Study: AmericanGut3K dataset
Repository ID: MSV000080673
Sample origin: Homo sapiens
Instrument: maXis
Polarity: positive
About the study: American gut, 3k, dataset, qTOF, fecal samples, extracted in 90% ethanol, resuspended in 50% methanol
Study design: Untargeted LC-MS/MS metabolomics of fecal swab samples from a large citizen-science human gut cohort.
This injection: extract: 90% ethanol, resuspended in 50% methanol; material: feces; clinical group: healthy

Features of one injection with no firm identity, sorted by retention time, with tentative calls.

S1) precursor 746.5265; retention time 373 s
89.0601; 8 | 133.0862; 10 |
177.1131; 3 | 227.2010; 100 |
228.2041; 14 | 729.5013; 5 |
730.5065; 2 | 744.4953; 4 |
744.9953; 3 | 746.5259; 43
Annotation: [M+NH4]+ of C36H72O14; probably CCCCCCCCCCCC(=O)OCCOCCOCCOCCOCCOCCOCCOCCOCCOCCOCCOCCO or a near isomer. Class: Fatty Acyls.
Chance of each structure for C36H72O14 [M+NH4]+: CCCCCCCCCCCC(=O)OCCOCCOCCOCCOCCOCCOCCOCCOCCOCCOCCOCCO: 72%; other: 28%
Fragment ions: 89.0601: C4H9O2+; 133.0862: C6H13O3+; 227.2010: C14H27O2+; 729.5013: C36H73O14+; 746.5259: precursor

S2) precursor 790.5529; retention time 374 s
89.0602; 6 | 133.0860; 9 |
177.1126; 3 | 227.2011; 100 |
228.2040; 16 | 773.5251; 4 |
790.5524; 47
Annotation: [M+NH4]+ of C38H76O15; probably CCCCCCCCCCCC(=O)OCCOCCOCCOCCOCCOCCOCCOCCOCCOCCOCCOCCOCCO or a near isomer. Class: Fatty Acyls.
Chance of each structure for C38H76O15 [M+NH4]+: CCCCCCCCCCCC(=O)OCCOCCOCCOCCOCCOCCOCCOCCOCCOCCOCCOCCOCCO: 74%; other: 26%
Fragment ions: 89.0602: C4H9O2+; 133.0860: C6H13O3+; 227.2011: C14H27O2+; 773.5251: C38H77O15+; 790.5524: precursor

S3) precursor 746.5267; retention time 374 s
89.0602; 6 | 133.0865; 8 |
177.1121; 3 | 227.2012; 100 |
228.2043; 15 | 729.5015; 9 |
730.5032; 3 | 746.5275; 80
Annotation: [M+NH4]+ of C36H72O14; probably CCCCCCCCCCCC(=O)OCCOCCOCCOCCOCCOCCOCCOCCOCCOCCOCCOCCO or a near isomer. Class: Fatty Acyls.
Chance of each structure for C36H72O14 [M+NH4]+: CCCCCCCCCCCC(=O)OCCOCCOCCOCCOCCOCCOCCOCCOCCOCCOCCOCCO: 72%; other: 28%
Fragment ions: 89.0602: C4H9O2+; 133.0865: C6H13O3+; 227.2012: C14H27O2+; 729.5015: C36H73O14+; 746.5275: precursor

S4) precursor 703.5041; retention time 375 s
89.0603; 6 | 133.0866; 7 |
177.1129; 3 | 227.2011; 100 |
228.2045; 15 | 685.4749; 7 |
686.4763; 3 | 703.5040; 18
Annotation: Ion C34H72NO13+, likely [M+NH4]+ of C34H68O13; structure open. The selected precursor is its M+1 isotope peak.

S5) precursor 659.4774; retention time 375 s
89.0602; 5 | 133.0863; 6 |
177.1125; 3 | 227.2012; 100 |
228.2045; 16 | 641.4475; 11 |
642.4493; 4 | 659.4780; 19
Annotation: By mass alone: 133.0863 C6H13O3+, 89.0602 C4H9O2+. Candidate ion formulas, none certain: C42H63N2O4+, score 0.46.

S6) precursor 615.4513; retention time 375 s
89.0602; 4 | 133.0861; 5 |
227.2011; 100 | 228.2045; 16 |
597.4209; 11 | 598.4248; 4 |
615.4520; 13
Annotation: Candidate ion formulas, none certain: C40H59N2O3+, score 0.47.

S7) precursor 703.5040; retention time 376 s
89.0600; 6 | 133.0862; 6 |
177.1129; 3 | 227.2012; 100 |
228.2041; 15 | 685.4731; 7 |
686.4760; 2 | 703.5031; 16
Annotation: Ion C34H72NO13+, likely [M+NH4]+ of C34H68O13; structure open. The selected precursor is its M+1 isotope peak.

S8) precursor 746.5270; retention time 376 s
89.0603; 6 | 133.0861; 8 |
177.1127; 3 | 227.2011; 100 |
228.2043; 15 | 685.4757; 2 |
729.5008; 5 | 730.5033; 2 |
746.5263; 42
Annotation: [M+NH4]+ of C36H72O14; probably CCCCCCCCCCCC(=O)OCCOCCOCCOCCOCCOCCOCCOCCOCCOCCOCCOCCO or a near isomer.
Chance of each structure for C36H72O14 [M+NH4]+: CCCCCCCCCCCC(=O)OCCOCCOCCOCCOCCOCCOCCOCCOCCOCCOCCOCCO: 72%; other: 28%
Fragment ions: 89.0603: C4H9O2+; 133.0861: C6H13O3+; 227.2011: C14H27O2+; 729.5008: C36H73O14+; 746.5263: precursor

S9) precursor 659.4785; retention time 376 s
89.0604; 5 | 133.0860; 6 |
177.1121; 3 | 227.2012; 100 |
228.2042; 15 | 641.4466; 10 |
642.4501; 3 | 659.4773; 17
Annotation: By mass alone: 133.0860 C6H13O3+, 89.0604 C4H9O2+. Candidate ion formulas, none certain: C42H63N2O4+, score 0.62; C34H67N4O6S+, score 0.38.

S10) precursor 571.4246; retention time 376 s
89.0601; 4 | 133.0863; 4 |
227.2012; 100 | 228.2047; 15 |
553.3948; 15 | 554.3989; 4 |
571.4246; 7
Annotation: Candidate ion formulas, none certain: C38H55N2O2+, score 0.40.

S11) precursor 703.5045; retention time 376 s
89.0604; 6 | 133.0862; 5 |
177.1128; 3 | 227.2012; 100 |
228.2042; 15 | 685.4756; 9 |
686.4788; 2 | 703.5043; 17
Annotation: Best ion formula, uncertain: C34H72NO13+. The selected precursor is its M+1 isotope peak.

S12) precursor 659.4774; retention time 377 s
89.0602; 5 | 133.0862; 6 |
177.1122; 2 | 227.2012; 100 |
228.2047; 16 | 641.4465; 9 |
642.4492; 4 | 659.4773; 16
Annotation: By mass alone: 133.0862 C6H13O3+, 89.0602 C4H9O2+. Candidate ion formulas, none certain: C34H67N4O6S+, score 0.58; C42H63N2O4+, score 0.42.

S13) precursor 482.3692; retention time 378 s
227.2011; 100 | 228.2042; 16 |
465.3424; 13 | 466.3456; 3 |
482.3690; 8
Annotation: [M+NH4]+ of C24H48O8; probably CCCCCCCCCCCC(=O)OCCOCCOCCOCCOCCOCCO or a near isomer.
Chance of each structure for C24H48O8 [M+NH4]+: CCCCCCCCCCCC(=O)OCCOCCOCCOCCOCCOCCO: 77%; other: 23%
Fragment ions: 227.2011: C14H27O2+; 465.3424: C24H49O8+; 482.3690: precursor

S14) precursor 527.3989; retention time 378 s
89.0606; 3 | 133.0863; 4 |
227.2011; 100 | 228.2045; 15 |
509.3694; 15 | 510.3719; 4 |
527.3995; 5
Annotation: Best ion formula, uncertain: C26H56NO9+. The selected precursor is its M+1 isotope peak.

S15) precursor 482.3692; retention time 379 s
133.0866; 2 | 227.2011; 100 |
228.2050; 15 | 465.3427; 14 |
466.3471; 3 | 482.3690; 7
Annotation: [M+NH4]+ of C24H48O8; probably CCCCCCCCCCCC(=O)OCCOCCOCCOCCOCCOCCO or a near isomer. Class: Fatty Acyls.
Chance of each structure for C24H48O8 [M+NH4]+: CCCCCCCCCCCC(=O)OCCOCCOCCOCCOCCOCCO: 77%; other: 23%
Fragment ions: 227.2011: C14H27O2+; 465.3427: C24H49O8+; 482.3690: precursor

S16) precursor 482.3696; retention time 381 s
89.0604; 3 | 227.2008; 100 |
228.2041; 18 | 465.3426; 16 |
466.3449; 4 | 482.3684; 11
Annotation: [M+NH4]+ of C24H48O8; probably CCCCCCCCCCCC(=O)OCCOCCOCCOCCOCCOCCO or a near isomer.
Chance of each structure for C24H48O8 [M+NH4]+: CCCCCCCCCCCC(=O)OCCOCCOCCOCCOCCOCCO: 77%; other: 23%
Fragment ions: 227.2008: C14H27O2+; 465.3426: C24H49O8+; 482.3684: precursor

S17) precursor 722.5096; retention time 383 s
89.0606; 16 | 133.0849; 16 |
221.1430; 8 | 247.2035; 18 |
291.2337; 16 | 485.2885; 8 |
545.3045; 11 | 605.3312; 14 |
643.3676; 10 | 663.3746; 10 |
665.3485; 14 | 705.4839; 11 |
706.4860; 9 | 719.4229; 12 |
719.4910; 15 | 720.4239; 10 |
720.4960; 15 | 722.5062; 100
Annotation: Neutral losses: NH3 to 705.4839.

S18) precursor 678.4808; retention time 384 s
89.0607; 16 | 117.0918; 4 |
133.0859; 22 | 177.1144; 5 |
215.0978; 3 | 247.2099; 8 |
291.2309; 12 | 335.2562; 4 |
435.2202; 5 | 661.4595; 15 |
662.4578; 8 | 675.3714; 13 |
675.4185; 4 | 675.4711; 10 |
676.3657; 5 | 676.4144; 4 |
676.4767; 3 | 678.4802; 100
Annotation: Composition C35H68NO11+; not identified further. A better scan would help confirm this.

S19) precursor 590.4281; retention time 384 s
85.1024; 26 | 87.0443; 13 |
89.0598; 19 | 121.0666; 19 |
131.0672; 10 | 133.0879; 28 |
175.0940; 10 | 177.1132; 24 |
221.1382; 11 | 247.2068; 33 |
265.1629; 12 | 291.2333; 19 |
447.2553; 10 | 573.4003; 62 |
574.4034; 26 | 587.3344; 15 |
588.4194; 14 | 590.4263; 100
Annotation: Tentatively CCCCCCCCCc1ccc(OCCOCCOCCOCCOCCOCCOCCOCCO)cc1 or a related isomer (C31H56O9, [M+NH4]+). A better scan would help confirm this.
Chance of each structure for C31H56O9 [M+NH4]+: CCCCCCCCCc1ccc(OCCOCCOCCOCCOCCOCCOCCOCCO)cc1: 38%; CCCCCCC(C)(C)c1ccc(OCCOCCOCCOCCOCCOCCOCCOCCO)cc1: 18%; CCCCCCCCCc1ccccc1OCCOCCOCCOCCOCCOCCOCCOCCO: 4%; CCC(C)CCC(CC)c1ccc(OCCOCCOCCOCCOCCOCCOCCOCCO)cc1: 3%; other: 37%
Fragment ions: 85.1024: C6H13+; 87.0443: C4H7O2+; 247.2068: C17H27O+; 291.2333: C19H31O2+; 573.4003: C31H57O9+; 590.4263: precursor

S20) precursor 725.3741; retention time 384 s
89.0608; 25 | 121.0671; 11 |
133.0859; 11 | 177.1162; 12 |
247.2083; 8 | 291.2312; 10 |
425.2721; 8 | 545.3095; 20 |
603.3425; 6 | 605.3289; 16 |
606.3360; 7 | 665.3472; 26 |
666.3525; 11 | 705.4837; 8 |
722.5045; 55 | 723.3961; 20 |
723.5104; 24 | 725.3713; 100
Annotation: Best ion formula, uncertain: C35H58NaO14+. A better scan would help confirm this.

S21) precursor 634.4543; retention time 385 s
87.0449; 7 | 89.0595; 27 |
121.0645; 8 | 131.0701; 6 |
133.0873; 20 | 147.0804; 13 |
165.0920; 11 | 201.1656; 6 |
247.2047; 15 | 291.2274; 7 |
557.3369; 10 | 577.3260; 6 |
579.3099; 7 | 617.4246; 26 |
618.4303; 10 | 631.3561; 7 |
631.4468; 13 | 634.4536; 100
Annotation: Composition C33H64NO10+; not identified further.

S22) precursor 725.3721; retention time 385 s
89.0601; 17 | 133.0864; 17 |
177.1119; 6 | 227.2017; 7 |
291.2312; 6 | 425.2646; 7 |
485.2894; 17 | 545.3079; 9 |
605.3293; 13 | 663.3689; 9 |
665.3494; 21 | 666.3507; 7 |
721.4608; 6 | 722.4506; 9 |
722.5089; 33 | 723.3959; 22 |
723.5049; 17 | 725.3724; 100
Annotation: Best ion formula, uncertain: C35H58NaO14+. A better scan would help confirm this.

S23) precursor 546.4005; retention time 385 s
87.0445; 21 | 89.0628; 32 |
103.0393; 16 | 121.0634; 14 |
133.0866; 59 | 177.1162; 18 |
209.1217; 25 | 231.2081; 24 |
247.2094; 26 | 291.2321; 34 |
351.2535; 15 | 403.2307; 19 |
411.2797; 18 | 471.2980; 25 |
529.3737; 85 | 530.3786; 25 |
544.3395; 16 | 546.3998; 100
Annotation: Composition C29H56NO8+; not identified further. A better scan would help confirm this.

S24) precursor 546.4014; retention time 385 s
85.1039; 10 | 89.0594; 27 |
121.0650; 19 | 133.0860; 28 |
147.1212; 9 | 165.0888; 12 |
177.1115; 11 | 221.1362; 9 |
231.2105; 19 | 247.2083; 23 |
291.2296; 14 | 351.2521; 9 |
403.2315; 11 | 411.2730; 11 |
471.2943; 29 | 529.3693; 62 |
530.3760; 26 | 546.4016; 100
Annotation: Composition C29H56NO8+; not identified further. A better scan would help confirm this.

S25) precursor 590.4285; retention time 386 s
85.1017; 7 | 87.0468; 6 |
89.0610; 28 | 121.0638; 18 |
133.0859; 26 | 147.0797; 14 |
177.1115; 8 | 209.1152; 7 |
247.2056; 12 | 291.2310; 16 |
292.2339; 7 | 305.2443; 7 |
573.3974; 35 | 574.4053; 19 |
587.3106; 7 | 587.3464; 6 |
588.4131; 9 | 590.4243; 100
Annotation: Composition C31H60NO9+; not identified further. A better scan would help confirm this.
